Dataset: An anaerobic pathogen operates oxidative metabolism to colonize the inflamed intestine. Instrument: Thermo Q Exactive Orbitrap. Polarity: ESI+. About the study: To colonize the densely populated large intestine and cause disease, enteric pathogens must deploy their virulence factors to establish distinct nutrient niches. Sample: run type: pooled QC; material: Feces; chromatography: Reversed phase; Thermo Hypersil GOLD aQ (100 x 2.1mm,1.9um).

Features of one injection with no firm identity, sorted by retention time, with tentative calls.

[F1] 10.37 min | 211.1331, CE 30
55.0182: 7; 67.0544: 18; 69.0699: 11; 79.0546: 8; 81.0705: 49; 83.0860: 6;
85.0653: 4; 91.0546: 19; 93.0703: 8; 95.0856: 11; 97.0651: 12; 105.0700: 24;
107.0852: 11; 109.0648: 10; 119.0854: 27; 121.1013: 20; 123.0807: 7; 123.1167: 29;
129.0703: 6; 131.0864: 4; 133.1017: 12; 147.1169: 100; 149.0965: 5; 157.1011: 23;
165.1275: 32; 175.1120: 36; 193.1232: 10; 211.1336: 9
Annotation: A weak lead: FA 12:2;O2, C12H20O4, [M+H-H2O]+. Estimated probability 0.59.
Annotated peaks: m/z 55.0182 C3H3O+; m/z 67.0544 C5H7+; m/z 69.0699 C5H9+; m/z 79.0546 C6H7+; m/z 81.0705 C6H9+; m/z 83.0860 C6H11+; m/z 85.0653 C5H9O+; m/z 91.0546 C7H7+; m/z 93.0703 C7H9+; m/z 95.0856 C7H11+; m/z 97.0651 C6H9O+; m/z 105.0700 C8H9+; m/z 107.0852 C8H11+; m/z 109.0648 C7H9O+; m/z 119.0854 C9H11+ loss of C3H8O3; m/z 121.1013 C9H13+ loss of C3H6O3; m/z 123.0807 C8H11O+ loss of C4H8O2; m/z 123.1167 C9H15+ loss of C3H4O3; m/z 129.0703 C10H9+ loss of C2H10O3; m/z 131.0864 C10H11+ loss of C2H8O3; m/z 133.1017 C10H13+ loss of C2H6O3; m/z 147.1169 C11H15+ loss of CH2O2 + H2O; m/z 149.0965 C10H13O+ loss of C2H6O2; m/z 157.1011 C12H13+ loss of 3 H2O; m/z 165.1275 C11H17O+ loss of CH2O2; m/z 175.1120 C12H15O+ loss of 2 H2O; m/z 193.1232 C12H17O2+ loss of H2O; m/z 211.1336 C12H19O3+ precursor

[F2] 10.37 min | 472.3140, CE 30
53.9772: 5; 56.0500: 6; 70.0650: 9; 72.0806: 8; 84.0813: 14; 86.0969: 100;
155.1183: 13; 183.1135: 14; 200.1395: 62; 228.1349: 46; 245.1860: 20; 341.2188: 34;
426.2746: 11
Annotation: By mass alone: 155.1183 C8H15N2O+, 86.0969 C5H12N+, 84.0813 C5H10N+, 72.0806 C4H10N+, 70.0650 C4H8N+, 56.0500 C3H6N+. Often a marker: 86.0969 (leucine or isoleucine immonium); isomers are possible.

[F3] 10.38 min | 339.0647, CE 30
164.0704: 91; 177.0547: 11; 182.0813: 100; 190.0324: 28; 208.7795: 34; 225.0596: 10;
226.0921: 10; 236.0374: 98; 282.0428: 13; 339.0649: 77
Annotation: Ion C14H15N2O6S+, likely [M+H]+ of C14H14N2O6S; structure open. Class: Carboxylic acids and derivatives. This scan alone may not settle the call. Estimated probability 0.91. The spectrum may be mixed.
Annotated peaks: m/z 164.0704 C9H10NO2+; m/z 177.0547 C10H9O3+; m/z 182.0813 C9H12NO3+; m/z 190.0324 C10H8NOS+; m/z 236.0374 C11H10NO3S+; m/z 282.0428 C12H12NO5S+ loss of C2H3NO; m/z 339.0649 C14H15N2O6S+ precursor

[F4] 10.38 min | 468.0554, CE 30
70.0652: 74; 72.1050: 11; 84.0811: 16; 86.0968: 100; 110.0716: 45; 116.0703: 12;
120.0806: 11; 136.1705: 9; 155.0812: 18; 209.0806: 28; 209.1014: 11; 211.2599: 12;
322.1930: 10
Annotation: By mass alone: 155.0812 C7H11N2O2+, 120.0806 C8H10N+, 116.0703 C5H10NO2+, 110.0716 C5H8N3+, 86.0968 C5H12N+, 84.0811 C5H10N+, 70.0652 C4H8N+. Often a marker: 110.0716 (histidine immonium), 86.0968 (leucine or isoleucine immonium), 84.0811 (lysine or pipecolate immonium); isomers are possible. Candidate ion formulas, none certain: C14H18N3O13S+ 0.24. The spectrum may be mixed.

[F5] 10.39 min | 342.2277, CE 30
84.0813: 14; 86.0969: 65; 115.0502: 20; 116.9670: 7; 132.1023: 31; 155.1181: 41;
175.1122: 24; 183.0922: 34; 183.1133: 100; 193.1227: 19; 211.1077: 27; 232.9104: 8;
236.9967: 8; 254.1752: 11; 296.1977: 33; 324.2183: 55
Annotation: Ion formula probably C18H32NO5+. Estimated probability 0.79. The spectrum may be mixed.
Annotated peaks: m/z 84.0813 C5H10N+; m/z 86.0969 C5H12N+; m/z 132.1023 C6H14NO2+; m/z 175.1122 C12H15O+; m/z 193.1227 C12H17O2+; m/z 254.1752 C14H24NO3+ loss of C4H8O2; m/z 296.1977 C17H28O4+•; m/z 324.2183 C18H30NO4+ loss of H2O

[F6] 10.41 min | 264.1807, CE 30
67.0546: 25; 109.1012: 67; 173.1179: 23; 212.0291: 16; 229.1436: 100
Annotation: A weak lead: MG 9:1;O, C12H22O5, [M+NH4]+. Estimated probability 0.71.
Annotated peaks: m/z 67.0546 C5H7+; m/z 109.1012 C8H13+; m/z 173.1179 C9H17O3+ loss of C3H9NO2; m/z 229.1436 C12H21O4+ loss of H2O + NH3

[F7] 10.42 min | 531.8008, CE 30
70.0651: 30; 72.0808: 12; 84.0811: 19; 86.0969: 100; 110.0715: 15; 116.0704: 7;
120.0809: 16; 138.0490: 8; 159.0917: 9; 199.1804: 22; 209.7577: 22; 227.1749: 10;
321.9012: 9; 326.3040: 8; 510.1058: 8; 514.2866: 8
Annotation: By mass alone: 159.0917 C10H11N2+, 120.0809 C8H10N+, 116.0704 C5H10NO2+, 110.0715 C5H8N3+, 86.0969 C5H12N+, 84.0811 C5H10N+, 72.0808 C4H10N+, 70.0651 C4H8N+. Often a marker: 120.0809 (phenylalanine immonium), 110.0715 (histidine immonium), 86.0969 (leucine or isoleucine immonium); isomers are possible.

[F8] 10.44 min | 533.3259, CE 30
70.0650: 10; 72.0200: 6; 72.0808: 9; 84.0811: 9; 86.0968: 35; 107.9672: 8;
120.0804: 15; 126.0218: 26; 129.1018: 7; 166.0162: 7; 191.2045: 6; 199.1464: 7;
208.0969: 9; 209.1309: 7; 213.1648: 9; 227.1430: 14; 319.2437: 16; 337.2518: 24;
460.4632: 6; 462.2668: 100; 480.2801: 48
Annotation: Likely Taurocholic acid, CC(CCC(=O)NCCS(=O)(=O)O)C1CCC2C3C(O)CC4CC(O)CCC4(C)C3CC(O)C12C or a close isomer (C26H45NO7S, [M+NH4]+). Class: Steroids and steroid derivatives. Estimated probability 0.88.
Annotated peaks: m/z 70.0650 C4H8N+; m/z 72.0808 C4H10N+; m/z 84.0811 C5H10N+; m/z 86.0968 C5H12N+; m/z 120.0804 C8H10N+; m/z 126.0218 C2H8NO3S+; m/z 129.1018 C6H13N2O+; m/z 208.0969 C11H14NO3+; m/z 213.1648 C16H21+; m/z 227.1430 C16H19O+; m/z 462.2668 C26H40NO4S+ loss of H9NO3
Chance of each structure for C26H45NO7S [M+NH4]+: Taurocholic acid, CC(CCC(=O)NCCS(=O)(=O)O)C1CCC2C3C(O)CC4CC(O)CCC4(C)C3CC(O)C12C, p=16%; CC(CCC(=O)NCCS(=O)(=O)O)C1CCC2C3(O)CCC4CC(O)CCC4(C)C3CC(O)C12C, p=8%; taurohyocholic acid, CC(CCC(=O)NCCS(=O)(=O)O)C1CCC2C3C(O)C(O)C4CC(O)CCC4(C)C3CCC12C, p=8%; CC(CCC(=O)NCCS(=O)(=O)O)C1CCC2C3CC(O)C4CC(O)CCC4(C)C3CC(O)C12C, p=5%; CC(CCC(=O)NCCS(=O)(=O)O)C1CCC2C3C(O)CC4(O)CC(O)CCC4(C)C3CCC12C, p=4%; something else, p=59%
